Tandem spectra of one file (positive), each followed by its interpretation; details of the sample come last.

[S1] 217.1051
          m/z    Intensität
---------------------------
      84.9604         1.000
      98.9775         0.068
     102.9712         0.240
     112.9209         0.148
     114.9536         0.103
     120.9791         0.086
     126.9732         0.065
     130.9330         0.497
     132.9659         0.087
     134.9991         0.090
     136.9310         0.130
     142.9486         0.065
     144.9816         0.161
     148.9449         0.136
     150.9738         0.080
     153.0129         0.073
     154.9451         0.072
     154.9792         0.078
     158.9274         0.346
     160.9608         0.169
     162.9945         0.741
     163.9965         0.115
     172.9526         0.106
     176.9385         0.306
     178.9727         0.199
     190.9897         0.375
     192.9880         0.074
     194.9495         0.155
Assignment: Likely inorganic or metal-containing ion. A better scan would help confirm this. Retention 13 s.

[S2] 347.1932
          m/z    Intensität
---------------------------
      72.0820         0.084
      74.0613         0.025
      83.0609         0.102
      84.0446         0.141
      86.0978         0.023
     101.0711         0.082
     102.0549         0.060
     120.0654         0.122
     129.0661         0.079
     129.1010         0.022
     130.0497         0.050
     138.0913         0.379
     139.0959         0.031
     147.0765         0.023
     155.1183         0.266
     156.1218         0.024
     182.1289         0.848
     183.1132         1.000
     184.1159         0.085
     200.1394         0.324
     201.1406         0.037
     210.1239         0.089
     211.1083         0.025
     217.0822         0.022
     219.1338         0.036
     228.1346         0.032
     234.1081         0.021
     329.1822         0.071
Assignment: Tentatively Gln-Val-Thr, CC(C)C(NC(=O)C(N)CCC(N)=O)C(=O)NC(C(=O)O)C(C)O or a related isomer (C14H26N4O6, [M+H]+). Retention 21 s.
Fragment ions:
72.0820 C4H10N+
83.0609 C4H7N2+
84.0446 C4H6NO+
101.0711 C4H9N2O+
102.0549 C4H8NO2+
120.0654 C4H10NO3+
129.0661 C5H9N2O2+
130.0497 C5H8NO3+
138.0913 C8H12NO+
155.1183 C8H15N2O+
182.1289 C9H16N3O+
183.1132 C9H15N2O2+
200.1394 C9H18N3O2+
210.1239 C10H16N3O2+
329.1822 C14H25N4O5+
Candidates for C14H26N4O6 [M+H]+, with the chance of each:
Gln-Val-Thr, CC(C)C(NC(=O)C(N)CCC(N)=O)C(=O)NC(C(=O)O)C(C)O 0.56
not listed 0.44

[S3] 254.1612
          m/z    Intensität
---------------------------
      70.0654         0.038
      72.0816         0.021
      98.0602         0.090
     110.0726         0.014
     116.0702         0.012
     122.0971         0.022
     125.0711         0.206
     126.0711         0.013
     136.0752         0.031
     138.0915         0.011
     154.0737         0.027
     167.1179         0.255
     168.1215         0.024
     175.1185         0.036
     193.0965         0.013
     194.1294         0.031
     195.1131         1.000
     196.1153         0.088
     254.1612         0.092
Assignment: Tentatively Verpacamide A, NC(N)=NCCCC1NC(=O)C2CCCN2C1=O or a related isomer (C11H19N5O2, [M+H]+). Class: Carboxylic acids and derivatives. Retention 25 s.
Fragment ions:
98.0602 C5H8NO+
125.0711 C6H9N2O+
167.1179 C9H15N2O+
195.1131 C10H15N2O2+
254.1612 precursor
Candidates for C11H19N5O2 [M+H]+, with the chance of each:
Verpacamide A, NC(N)=NCCCC1NC(=O)C2CCCN2C1=O 0.68
not listed 0.32

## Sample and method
Organism: Mus musculus
Acquired on: impact
Preparation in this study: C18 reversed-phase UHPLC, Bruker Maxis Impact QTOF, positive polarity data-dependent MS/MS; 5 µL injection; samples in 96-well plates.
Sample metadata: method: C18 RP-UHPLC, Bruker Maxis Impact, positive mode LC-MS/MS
